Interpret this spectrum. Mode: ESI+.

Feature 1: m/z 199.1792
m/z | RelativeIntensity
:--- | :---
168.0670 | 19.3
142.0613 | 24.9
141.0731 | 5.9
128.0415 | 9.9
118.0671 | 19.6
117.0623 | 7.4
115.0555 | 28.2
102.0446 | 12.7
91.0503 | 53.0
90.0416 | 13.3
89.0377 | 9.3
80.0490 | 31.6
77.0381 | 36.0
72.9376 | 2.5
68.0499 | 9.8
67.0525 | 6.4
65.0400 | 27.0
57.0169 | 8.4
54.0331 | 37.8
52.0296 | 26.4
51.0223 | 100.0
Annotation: Fragments with one fitting formula: 68.0499 C4H6N+, 54.0331 C3H4N+. Eluted at 90 s.

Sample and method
Sample origin: Antarctic bacteria
MS platform: Agilent QTOF
Preparation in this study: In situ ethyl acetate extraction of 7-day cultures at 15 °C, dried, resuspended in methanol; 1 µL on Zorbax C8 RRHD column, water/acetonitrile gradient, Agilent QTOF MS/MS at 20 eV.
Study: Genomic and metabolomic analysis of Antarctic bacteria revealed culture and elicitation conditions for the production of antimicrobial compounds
